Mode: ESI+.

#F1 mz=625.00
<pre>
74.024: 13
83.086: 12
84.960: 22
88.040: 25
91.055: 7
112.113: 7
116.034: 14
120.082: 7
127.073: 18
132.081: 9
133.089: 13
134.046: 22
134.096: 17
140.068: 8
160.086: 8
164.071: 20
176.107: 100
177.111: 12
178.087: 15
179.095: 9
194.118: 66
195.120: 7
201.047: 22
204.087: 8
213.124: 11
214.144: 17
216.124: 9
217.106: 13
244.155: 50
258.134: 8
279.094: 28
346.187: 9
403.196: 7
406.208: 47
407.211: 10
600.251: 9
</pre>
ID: Reads as inorganic or metal-containing ion. This scan alone may not settle the call. Retention time: 2.2 min.

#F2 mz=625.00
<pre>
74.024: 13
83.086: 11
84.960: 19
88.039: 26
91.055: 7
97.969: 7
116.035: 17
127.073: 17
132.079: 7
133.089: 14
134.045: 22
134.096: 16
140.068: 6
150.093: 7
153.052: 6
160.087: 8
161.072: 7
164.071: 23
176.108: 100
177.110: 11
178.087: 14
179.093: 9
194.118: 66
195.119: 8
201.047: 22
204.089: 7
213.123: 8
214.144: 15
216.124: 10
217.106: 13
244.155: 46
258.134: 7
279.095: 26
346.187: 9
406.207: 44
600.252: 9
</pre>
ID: Reads as inorganic or metal-containing ion. This scan alone may not settle the call. Retention time: 2.2 min.

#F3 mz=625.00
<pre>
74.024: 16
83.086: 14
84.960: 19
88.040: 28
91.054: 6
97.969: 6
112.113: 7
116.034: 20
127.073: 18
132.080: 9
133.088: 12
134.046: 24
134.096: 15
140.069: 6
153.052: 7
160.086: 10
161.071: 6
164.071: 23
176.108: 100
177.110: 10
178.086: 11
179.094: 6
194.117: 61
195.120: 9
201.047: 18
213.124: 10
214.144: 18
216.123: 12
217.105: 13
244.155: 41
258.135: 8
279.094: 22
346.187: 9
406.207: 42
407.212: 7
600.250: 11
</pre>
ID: Reads as inorganic or metal-containing ion. This scan alone may not settle the call. Retention time: 2.2 min.

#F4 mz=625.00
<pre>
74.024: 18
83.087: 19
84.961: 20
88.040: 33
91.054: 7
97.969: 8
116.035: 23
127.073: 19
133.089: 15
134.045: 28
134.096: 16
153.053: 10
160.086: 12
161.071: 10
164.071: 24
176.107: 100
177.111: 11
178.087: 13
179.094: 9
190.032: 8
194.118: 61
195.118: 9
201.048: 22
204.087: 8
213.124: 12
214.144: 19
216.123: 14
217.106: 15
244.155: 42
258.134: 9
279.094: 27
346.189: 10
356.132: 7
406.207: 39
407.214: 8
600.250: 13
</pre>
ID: Reads as inorganic or metal-containing ion. This scan alone may not settle the call. Retention time: 2.2 min.

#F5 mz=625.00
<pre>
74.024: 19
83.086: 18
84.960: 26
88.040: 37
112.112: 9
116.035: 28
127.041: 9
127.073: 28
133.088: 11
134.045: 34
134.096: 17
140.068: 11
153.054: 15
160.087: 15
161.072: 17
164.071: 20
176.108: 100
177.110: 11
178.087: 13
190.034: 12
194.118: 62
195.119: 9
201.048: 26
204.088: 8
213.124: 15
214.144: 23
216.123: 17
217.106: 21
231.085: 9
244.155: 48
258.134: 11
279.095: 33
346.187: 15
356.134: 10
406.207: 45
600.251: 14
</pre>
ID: Reads as inorganic or metal-containing ion. This scan alone may not settle the call. Retention time: 2.2 min.

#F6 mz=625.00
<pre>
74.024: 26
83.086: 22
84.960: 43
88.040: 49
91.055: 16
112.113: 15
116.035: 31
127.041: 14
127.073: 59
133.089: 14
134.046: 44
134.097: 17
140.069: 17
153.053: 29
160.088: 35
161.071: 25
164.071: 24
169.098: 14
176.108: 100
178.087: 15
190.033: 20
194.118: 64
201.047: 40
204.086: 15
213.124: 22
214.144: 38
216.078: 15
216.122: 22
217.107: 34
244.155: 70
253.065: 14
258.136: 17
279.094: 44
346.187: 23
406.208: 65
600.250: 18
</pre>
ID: Reads as inorganic or metal-containing ion. This scan alone may not settle the call. Retention time: 2.2 min.

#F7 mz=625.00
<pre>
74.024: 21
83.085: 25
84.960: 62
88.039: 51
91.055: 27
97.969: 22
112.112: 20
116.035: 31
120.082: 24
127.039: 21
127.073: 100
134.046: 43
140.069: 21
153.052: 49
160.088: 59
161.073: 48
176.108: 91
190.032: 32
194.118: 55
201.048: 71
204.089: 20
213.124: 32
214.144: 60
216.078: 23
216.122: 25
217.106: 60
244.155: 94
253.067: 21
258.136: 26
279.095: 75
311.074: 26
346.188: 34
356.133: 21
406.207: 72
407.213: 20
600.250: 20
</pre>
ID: Reads as inorganic or metal-containing ion. This scan alone may not settle the call. Retention time: 2.3 min.

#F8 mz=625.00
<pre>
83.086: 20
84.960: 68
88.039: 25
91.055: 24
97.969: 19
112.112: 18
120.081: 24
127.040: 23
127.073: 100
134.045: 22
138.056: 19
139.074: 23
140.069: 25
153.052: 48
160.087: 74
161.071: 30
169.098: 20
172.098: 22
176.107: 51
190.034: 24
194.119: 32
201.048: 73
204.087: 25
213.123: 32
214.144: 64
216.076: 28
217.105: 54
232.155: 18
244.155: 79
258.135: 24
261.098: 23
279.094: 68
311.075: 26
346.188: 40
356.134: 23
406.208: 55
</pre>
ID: Reads as inorganic or metal-containing ion. This scan alone may not settle the call. Retention time: 2.3 min.

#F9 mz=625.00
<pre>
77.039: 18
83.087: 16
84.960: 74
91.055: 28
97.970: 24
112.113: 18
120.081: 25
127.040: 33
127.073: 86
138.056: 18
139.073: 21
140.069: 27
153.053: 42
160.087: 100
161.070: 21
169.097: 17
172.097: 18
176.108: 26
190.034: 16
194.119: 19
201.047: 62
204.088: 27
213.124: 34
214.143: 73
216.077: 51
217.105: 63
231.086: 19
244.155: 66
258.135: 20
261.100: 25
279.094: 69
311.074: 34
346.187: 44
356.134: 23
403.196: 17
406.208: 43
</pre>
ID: Reads as inorganic or metal-containing ion. This scan alone may not settle the call. Retention time: 2.3 min.

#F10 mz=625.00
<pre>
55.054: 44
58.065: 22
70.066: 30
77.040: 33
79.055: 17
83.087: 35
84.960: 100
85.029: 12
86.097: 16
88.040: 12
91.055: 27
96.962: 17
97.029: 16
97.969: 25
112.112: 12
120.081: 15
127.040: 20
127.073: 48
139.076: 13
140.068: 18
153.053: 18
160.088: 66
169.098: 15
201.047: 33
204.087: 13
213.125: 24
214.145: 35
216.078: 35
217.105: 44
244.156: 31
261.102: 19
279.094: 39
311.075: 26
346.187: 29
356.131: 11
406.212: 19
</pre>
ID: Reads as inorganic or metal-containing ion. This scan alone may not settle the call. Retention time: 2.3 min.

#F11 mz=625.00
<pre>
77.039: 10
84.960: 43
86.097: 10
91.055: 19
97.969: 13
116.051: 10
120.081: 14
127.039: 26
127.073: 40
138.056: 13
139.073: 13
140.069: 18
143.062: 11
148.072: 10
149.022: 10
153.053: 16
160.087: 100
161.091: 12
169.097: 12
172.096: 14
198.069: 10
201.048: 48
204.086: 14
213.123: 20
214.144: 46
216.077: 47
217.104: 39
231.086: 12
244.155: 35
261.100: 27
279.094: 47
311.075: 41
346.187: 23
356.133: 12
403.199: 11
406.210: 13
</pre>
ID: Reads as inorganic or metal-containing ion. This scan alone may not settle the call. Retention time: 2.3 min.

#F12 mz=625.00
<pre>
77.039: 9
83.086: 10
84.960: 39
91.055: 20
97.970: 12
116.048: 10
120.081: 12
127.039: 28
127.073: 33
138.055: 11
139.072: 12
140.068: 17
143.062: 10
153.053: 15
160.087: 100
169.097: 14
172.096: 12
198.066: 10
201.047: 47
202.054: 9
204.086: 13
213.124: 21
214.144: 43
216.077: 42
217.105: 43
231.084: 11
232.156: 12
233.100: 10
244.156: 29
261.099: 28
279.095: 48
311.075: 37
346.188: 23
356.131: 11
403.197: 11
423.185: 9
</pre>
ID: Reads as inorganic or metal-containing ion. This scan alone may not settle the call. Retention time: 2.3 min.

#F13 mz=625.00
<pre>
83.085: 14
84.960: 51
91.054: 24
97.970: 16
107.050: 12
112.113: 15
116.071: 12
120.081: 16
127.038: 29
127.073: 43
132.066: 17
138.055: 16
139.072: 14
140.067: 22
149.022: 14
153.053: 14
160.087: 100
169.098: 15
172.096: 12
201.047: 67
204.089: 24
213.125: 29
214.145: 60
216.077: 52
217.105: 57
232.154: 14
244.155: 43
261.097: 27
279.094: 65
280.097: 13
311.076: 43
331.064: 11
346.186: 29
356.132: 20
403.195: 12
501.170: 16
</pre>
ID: Reads as inorganic or metal-containing ion. This scan alone may not settle the call. Retention time: 2.3 min.

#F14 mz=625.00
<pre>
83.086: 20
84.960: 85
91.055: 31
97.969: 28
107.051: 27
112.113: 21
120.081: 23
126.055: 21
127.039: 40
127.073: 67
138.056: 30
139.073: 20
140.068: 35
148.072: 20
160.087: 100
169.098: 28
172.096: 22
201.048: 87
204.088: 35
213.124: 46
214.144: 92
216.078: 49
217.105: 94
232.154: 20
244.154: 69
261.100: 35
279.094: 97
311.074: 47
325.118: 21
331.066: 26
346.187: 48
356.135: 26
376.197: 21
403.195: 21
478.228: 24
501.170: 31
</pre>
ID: Reads as inorganic or metal-containing ion. This scan alone may not settle the call. Retention time: 2.3 min.

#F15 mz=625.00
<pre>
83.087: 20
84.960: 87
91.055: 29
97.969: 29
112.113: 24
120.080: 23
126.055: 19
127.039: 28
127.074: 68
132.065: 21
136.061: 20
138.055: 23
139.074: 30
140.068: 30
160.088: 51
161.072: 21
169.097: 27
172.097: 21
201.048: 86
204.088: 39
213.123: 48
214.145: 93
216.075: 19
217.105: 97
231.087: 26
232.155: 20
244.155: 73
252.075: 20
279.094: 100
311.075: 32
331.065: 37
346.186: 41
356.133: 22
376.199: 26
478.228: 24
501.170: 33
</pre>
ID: Reads as inorganic or metal-containing ion. This scan alone may not settle the call. Retention time: 2.3 min.

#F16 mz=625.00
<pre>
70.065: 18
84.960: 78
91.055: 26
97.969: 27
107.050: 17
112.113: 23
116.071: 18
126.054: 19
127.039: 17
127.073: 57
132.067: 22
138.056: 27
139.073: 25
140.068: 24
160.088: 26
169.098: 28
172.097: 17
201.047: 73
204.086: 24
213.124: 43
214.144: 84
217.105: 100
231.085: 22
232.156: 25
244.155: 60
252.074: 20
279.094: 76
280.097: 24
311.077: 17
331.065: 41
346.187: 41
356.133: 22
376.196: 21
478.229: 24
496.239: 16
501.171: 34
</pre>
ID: Reads as inorganic or metal-containing ion. This scan alone may not settle the call. Retention time: 2.3 min.

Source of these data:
Source given for the study: cover crops
Study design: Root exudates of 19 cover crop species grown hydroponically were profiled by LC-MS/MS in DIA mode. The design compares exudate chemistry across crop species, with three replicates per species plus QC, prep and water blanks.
Material: root exudate
Method: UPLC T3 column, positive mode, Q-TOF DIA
Setting: hydroponic
Dataset: CoverCrop RootExudates LCMS/MS DIA
